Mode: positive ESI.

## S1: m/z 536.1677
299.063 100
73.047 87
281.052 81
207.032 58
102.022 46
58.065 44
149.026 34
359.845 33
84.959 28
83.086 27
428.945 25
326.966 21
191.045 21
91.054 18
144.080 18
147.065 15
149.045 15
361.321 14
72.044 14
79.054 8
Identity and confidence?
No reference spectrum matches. Formula: undetermined. Fragments with one fitting formula: 144.080 C10H10N+, 91.054 C7H7+, 83.086 C6H11+, 79.054 C6H7+, 72.044 C3H6NO+, 58.065 C3H8N+. Possible markers: 91.054 (benzyl or tropylium).

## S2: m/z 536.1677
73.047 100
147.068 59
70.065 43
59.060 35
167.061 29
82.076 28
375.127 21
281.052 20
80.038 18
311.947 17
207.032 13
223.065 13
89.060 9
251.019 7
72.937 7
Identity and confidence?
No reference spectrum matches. Formula: undetermined. Fragments with one fitting formula: 89.060 C4H9O2+, 70.065 C4H8N+, 59.060 C2H7N2+. Possible markers: 70.065 (proline immonium).

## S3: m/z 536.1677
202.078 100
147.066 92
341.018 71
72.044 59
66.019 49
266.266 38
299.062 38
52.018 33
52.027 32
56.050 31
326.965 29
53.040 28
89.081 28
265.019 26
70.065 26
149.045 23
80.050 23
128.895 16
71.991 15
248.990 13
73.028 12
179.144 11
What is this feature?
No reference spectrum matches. Formula: undetermined. Fragments with one fitting formula: 80.050 C5H6N+, 73.028 C3H5O2+, 72.044 C3H6NO+, 70.065 C4H8N+, 56.050 C3H6N+, 52.018 C3H2N+. Possible markers: 70.065 (proline immonium).

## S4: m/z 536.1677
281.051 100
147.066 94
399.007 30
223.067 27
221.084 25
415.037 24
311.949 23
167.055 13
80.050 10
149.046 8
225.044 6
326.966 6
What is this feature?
Reads as siloxane background ion. Confidence 0.95.

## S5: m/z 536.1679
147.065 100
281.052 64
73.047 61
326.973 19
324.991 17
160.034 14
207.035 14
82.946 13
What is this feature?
Reads as siloxane background ion. Confidence 0.95.

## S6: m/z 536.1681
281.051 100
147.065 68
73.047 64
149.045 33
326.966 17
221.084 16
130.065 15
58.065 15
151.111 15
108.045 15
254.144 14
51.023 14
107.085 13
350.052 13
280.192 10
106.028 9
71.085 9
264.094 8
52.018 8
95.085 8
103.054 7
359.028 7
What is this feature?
Reads as siloxane background ion. Confidence 0.95.

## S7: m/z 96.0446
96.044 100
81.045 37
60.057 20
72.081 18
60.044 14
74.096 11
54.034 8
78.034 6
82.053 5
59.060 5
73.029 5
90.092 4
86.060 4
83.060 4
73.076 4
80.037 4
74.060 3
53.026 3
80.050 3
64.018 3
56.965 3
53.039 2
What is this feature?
Tentative composition C5H6NO+.

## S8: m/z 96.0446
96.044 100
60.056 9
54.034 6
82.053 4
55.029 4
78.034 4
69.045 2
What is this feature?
Likely formula C5H5NO ([M+H]+, ion C5H6NO+).

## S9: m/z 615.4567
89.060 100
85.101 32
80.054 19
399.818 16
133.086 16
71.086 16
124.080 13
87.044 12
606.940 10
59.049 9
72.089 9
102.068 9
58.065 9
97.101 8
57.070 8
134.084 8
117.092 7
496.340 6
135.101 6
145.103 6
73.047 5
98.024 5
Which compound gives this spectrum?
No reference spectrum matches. Formula: undetermined. Fragments with one fitting formula: 135.101 C6H15O3+, 117.092 C6H13O2+, 97.101 C7H13+, 89.060 C4H9O2+, 87.044 C4H7O2+, 85.101 C6H13+, 71.086 C5H11+, 59.049 C3H7O+, 58.065 C3H8N+, 57.070 C4H9+. Possible markers: 89.060 (polyethylene glycol unit).

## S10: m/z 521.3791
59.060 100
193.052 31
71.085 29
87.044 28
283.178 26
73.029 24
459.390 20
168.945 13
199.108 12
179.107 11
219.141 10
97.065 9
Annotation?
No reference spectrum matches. Formula: undetermined. Fragments with one fitting formula: 97.065 C6H9O+, 87.044 C4H7O2+, 73.029 C3H5O2+, 71.085 C5H11+, 59.060 C2H7N2+.

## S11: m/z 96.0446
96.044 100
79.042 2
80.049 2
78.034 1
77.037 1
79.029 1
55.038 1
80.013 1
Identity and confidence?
Likely formula C5H5NO ([M+H]+, ion C5H6NO+).

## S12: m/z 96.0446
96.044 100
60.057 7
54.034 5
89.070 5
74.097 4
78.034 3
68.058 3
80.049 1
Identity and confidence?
Likely formula C5H5NO ([M+H]+, ion C5H6NO+).

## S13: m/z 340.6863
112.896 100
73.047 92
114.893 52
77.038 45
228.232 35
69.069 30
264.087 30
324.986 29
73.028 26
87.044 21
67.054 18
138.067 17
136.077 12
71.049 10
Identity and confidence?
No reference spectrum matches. Formula: undetermined. Fragments with one fitting formula: 87.044 C4H7O2+, 77.038 C6H5+, 73.028 C3H5O2+, 71.049 C4H7O+, 69.069 C5H9+, 67.054 C5H7+.

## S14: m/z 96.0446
96.044 100 C5H6NO+ precursor
78.034 8 C5H4N+ (loss of H2O)
55.029 3
79.054 2
79.029 1
Annotation?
Likely formula C5H5NO ([M+H]+, ion C5H6NO+). Confidence 0.85.
Chance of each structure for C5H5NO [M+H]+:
- Pyridine-N-oxide, [O-][n+]1ccccc1 (16%)
- 2-Pyridone, O=c1cccc[nH]1 (11%)
- 4-Pyridinol, O=c1cc[nH]cc1 (7%)
- 3-hydroxypyridine, Oc1cccnc1 (5%)
- not listed (61%)

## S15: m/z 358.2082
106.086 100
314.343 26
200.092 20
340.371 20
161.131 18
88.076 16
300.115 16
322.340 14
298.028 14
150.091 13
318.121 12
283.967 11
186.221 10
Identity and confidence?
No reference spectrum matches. Formula: undetermined. Fragments with one fitting formula: 150.091 C9H12NO+, 106.086 C4H12NO2+, 88.076 C4H10NO+.

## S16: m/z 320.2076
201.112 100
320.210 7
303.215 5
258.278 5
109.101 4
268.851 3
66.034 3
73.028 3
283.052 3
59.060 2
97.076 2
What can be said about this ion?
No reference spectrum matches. Tentative formulas, best first: C15H30NO6+ (score 0.45, explains 48%).

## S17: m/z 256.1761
54.034 100 C3H4N+
89.059 64
60.064 42
122.096 39 C8H12N+ (loss of C3H10N4O2)
83.060 38 C4H7N2+ (loss of C7H15N3O2)
97.076 32 C5H9N2+ (loss of C6H13N3O2)
81.045 29 C4H5N2+ (loss of C7H17N3O2)
74.096 27 C4H12N+ (loss of C7H10N4O2)
59.060 27 C2H7N2+ (loss of C9H15N3O2)
72.081 20 C4H10N+ (loss of C7H12N4O2)
70.065 19 C4H8N+ (loss of C7H14N4O2)
52.018 15 C3H2N+
88.080 13
133.086 12
56.049 10 C3H6N+
100.112 10 C6H14N+ (loss of C5H8N4O2)
78.035 10 C5H4N+ (loss of C6H18N4O2)
138.091 10 C8H12NO+ (loss of C3H10N4O)
180.110 10
118.065 8 C8H8N+ (loss of C3H14N4O2)
143.117 8 C7H15N2O+ (loss of C4H7N3O)
123.100 8
Best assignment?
Tentative composition C11H22N5O2+. The call may need more than this one scan. Confidence 0.56.
Chance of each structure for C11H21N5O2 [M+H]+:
- NC(N)=NCCCCNC(=O)C1CCCN1C=O (18%)
- not listed (82%)

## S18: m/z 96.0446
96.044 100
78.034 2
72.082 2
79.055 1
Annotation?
Likely formula C5H5NO ([M+H]+, ion C5H6NO+).

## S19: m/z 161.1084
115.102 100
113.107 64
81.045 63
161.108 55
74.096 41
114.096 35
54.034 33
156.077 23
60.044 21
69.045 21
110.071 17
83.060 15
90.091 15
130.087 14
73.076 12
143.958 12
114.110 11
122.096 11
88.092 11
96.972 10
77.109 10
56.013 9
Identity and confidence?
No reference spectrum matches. Formula: undetermined. Losses from the precursor: CH2O2 to 115.102, C6H6 to 83.060. Fragments with one fitting formula: 83.060 C4H7N2+, 81.045 C4H5N2+, 69.045 C3H5N2+, 54.034 C3H4N+.

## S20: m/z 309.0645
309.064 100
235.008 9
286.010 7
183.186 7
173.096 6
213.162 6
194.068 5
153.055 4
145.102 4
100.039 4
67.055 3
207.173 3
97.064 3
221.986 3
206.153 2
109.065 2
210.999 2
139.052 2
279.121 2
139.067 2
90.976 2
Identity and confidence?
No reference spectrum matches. Formula: undetermined. Fragments with one fitting formula: 153.055 C8H9O3+, 145.102 C11H13+, 109.065 C7H9O+, 100.039 C4H6NO2+, 67.055 C5H7+.

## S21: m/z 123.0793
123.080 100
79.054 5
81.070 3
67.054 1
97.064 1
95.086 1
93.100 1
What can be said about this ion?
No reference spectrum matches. Formula: undetermined. Losses from the precursor: C2H2O to 81.070. Fragments with one fitting formula: 95.086 C7H11+, 81.070 C6H9+, 79.054 C6H7+, 67.054 C5H7+.

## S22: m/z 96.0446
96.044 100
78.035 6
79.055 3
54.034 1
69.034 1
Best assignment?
Likely formula C5H5NO ([M+H]+, ion C5H6NO+).
